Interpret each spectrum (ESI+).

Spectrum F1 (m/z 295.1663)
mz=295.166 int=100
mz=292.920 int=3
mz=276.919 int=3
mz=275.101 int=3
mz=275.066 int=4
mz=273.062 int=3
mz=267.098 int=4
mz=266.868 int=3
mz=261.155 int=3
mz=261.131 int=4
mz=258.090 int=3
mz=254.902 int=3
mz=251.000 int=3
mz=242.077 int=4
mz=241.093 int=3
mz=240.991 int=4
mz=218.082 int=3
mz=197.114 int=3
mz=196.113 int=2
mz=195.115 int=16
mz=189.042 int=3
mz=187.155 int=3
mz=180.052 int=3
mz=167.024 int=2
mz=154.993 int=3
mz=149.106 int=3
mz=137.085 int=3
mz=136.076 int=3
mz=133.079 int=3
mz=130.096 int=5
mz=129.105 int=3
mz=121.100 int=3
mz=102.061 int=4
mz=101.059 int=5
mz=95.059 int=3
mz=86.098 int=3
Ion formula C15H23N2O4+; adduct and structure open. A better scan would help confirm this. Eluted at 1.9 min.

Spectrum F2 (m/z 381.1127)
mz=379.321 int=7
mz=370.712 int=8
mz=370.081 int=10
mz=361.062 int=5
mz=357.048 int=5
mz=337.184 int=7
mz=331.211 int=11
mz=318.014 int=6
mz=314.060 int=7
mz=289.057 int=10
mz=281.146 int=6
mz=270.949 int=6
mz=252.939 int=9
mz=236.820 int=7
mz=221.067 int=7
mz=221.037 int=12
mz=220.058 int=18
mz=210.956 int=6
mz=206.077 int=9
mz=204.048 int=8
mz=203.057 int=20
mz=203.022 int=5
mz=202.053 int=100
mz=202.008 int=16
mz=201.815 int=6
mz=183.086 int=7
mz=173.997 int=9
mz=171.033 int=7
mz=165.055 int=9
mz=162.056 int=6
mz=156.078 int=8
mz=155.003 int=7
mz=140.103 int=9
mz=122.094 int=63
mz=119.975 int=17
Likely Cyclamate, O=S(=O)(O)NC1CCCCC1 (C6H13NO3S, [2M+Na]+). Likely class: Organic sulfuric acids and derivatives. This ion alone may not settle the call. Eluted at 0.8 min.
Peak formulas, by exact mass: 119.975 C2H2NO3S+; 122.094 C6H13NNa+; 162.056 C9H8NO2+; 165.055 C9H9O3+; 171.033 C4H11O5S+; 183.086 C6H15O6+; 202.053 C8H12NO3S+; 221.067 C9H17O2S2+; 289.057 C12H17O4S2+

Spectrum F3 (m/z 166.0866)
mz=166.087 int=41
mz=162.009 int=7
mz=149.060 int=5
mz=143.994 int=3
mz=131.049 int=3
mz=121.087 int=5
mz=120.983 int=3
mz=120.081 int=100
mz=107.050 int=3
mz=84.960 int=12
Likely Phenylalanine, NC(Cc1ccccc1)C(=O)O (C9H11NO2, [M+H]+). A better scan would help confirm this. Eluted at 0.5 min.
Structure candidates for C9H11NO2 [M+H]+, most likely first: Phenylalanine, NC(Cc1ccccc1)C(=O)O: 80%; something else: 20%
Peak formulas, by exact mass: 120.081 C8H10N+ phenylalanine immonium; 149.060 C9H9O2+; 166.087 C9H12NO2+ precursor

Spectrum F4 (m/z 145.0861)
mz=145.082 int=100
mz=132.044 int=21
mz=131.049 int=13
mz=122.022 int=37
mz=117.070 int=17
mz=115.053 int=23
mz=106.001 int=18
Ion C7H13O3+, likely [M+H]+ of C7H12O3; structure open. Eluted at 1.3 min.

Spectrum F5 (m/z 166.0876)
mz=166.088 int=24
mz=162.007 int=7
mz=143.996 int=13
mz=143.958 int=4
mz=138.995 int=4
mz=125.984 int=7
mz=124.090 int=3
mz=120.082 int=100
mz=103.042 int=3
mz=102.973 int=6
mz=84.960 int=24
Tentatively Phenylalanine, NC(Cc1ccccc1)C(=O)O (C9H11NO2, [M+H]+). A better scan would help confirm this. Eluted at 0.6 min.
Structure candidates for C9H11NO2 [M+H]+, most likely first: Phenylalanine, NC(Cc1ccccc1)C(=O)O: 52%; something else: 48%
Peak formulas, by exact mass: 120.082 C8H10N+; 166.088 C9H12NO2+ precursor

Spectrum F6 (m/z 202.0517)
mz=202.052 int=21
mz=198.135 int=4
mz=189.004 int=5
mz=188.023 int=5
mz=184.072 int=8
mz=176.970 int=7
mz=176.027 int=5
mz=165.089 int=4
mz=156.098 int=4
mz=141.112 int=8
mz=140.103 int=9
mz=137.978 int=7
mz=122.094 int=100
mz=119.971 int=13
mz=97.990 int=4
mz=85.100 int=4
Tentatively Cyclamate, O=S(=O)(O)NC1CCCCC1 (C6H13NO3S, [M+Na]+). Likely class: Organic sulfuric acids and derivatives. A better scan would help confirm this. Eluted at 0.8 min.
Structure candidates for C6H13NO3S [M+Na]+, most likely first: Cyclamate, O=S(=O)(O)NC1CCCCC1: 59%; something else: 41%
Peak formulas, by exact mass: 85.100 C6H13+; 122.094 C6H13NNa+; 202.052 C6H13NNaO3S+ precursor

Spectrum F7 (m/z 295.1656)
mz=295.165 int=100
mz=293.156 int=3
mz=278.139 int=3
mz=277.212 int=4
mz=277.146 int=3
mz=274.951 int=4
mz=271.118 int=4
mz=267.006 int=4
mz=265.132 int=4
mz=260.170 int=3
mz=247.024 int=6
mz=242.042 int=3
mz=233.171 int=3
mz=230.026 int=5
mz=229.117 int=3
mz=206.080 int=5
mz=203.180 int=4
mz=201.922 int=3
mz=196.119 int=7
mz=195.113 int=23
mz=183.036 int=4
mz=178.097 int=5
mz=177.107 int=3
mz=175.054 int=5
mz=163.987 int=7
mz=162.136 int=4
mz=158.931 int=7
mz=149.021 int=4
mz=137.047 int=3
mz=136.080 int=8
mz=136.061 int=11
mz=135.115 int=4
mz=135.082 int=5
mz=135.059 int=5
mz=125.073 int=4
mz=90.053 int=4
Tentative composition C15H23N2O4+. Eluted at 1.9 min.

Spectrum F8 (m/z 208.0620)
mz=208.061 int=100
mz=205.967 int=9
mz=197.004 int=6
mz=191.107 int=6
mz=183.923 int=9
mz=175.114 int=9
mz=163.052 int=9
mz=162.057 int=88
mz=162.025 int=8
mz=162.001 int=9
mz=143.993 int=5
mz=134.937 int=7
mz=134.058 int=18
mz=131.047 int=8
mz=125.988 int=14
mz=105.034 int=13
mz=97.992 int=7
Ion formula C10H10NO4+; adduct and structure open. A better scan would help confirm this. Eluted at 1.4 min.

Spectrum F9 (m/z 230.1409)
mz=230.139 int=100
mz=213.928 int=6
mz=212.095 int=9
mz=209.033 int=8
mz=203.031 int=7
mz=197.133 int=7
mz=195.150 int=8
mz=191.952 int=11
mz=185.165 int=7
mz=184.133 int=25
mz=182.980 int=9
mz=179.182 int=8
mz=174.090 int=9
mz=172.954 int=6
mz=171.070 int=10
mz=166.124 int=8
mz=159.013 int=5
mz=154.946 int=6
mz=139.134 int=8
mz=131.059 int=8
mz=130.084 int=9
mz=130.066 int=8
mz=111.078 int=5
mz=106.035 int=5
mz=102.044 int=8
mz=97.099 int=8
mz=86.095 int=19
Ion formula C11H20NO4+; adduct and structure open. A better scan would help confirm this. Eluted at 0.8 min.

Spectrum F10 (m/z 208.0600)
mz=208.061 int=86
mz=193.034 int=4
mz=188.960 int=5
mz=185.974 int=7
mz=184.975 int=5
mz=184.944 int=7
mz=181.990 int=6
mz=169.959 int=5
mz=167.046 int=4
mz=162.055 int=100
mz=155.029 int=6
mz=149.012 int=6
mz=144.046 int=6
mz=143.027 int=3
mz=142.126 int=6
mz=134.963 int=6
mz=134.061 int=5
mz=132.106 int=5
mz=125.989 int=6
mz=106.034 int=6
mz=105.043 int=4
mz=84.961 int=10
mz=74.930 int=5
Ion C10H10NO4+, likely [M+H]+ of C10H9NO4; structure open. Eluted at 2.0 min.
Peak formulas, by exact mass: 134.061 C8H8NO+; 162.055 C9H8NO2+; 208.061 C10H10NO4+ precursor

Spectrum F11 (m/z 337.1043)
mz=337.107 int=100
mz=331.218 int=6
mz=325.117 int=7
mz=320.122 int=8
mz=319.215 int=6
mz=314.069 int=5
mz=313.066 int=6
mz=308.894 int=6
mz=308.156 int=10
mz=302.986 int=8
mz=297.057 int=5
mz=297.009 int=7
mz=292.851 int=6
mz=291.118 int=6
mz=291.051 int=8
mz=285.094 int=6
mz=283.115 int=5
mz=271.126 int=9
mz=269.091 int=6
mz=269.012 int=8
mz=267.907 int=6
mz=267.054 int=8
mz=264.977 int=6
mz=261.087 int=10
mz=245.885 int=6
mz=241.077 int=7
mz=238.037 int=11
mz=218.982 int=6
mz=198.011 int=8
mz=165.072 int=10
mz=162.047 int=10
Tentative composition C18H18NaO5+. This ion alone may not settle the call. Eluted at 2.0 min.

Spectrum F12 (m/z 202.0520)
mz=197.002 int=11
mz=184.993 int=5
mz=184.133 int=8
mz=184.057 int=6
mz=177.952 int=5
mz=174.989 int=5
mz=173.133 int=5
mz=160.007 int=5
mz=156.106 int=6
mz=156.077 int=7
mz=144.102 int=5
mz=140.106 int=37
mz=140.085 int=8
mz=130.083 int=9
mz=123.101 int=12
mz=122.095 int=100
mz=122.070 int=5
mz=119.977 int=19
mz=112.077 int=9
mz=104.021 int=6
Tentatively Cyclamate, O=S(=O)(O)NC1CCCCC1 (C6H13NO3S, [M+Na]+). A better scan would help confirm this. Eluted at 0.8 min.
Structure candidates for C6H13NO3S [M+Na]+, most likely first: Cyclamate, O=S(=O)(O)NC1CCCCC1: 59%; something else: 41%
Peak formulas, by exact mass: 122.095 C6H13NNa+

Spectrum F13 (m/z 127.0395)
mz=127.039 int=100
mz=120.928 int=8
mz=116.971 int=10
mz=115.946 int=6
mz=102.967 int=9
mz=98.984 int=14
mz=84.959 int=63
Tentative composition C6H7O3+. A better scan would help confirm this. Eluted at 0.6 min.

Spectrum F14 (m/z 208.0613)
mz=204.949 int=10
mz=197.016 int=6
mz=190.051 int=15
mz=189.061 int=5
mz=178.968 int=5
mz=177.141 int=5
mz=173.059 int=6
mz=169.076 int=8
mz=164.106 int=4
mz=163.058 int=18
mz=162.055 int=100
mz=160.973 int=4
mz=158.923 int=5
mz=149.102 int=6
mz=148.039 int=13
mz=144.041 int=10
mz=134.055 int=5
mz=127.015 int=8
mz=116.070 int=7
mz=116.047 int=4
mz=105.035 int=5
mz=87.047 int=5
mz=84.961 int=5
Tentative composition C10H10NO4+. A better scan would help confirm this. Eluted at 0.7 min.
Peak formulas, by exact mass: 105.035 C7H5O+; 148.039 C8H6NO2+; 162.055 C9H8NO2+; 190.051 C10H8NO3+

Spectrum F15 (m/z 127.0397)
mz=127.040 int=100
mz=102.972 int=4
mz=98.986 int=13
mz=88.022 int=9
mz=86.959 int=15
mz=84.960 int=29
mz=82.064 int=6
Tentative composition C6H7O3+. A better scan would help confirm this. Eluted at 0.6 min.

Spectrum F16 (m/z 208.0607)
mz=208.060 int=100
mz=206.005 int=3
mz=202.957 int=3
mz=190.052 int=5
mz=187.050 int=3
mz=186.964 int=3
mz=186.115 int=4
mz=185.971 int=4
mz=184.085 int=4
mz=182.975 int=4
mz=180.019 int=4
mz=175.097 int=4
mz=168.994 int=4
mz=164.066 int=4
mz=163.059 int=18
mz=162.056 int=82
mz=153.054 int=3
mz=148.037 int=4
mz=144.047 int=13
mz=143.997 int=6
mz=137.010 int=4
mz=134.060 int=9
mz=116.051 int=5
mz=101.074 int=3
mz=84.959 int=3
Ion C10H10NO4+, likely [M+H]+ of C10H9NO4; structure open. A better scan would help confirm this. Eluted at 2.0 min.
Structure candidates for C10H9NO4 [M+H]+, most likely first: 2-(6-hydroxy-2-oxo-1,3-dihydroindol-3-yl)acetic acid, O=C(O)CC1C(=O)Nc2cc(O)ccc21: 7%; 2-(7-hydroxy-2-oxo-1,3-dihydroindol-3-yl)acetic acid, O=C(O)CC1C(=O)Nc2c(O)cccc21: 6%; 2-(5-hydroxy-2-oxo-1,3-dihydroindol-3-yl)acetic acid, O=C(O)CC1C(=O)Nc2ccc(O)cc21 (in silico): 4%; something else: 83%
Peak formulas, by exact mass: 134.060 C8H8NO+; 162.056 C9H8NO2+; 208.060 C10H10NO4+ precursor

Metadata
Source: Homo sapiens
Mass spectrometer: impact
Material: feces
Extract: ethanol-water (9:1)
Method: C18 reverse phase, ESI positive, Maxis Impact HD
Clinical group: healthy
Time: day 0
Data set: Malawi Legume Study
Tags: Stool, metabolomics
Accession: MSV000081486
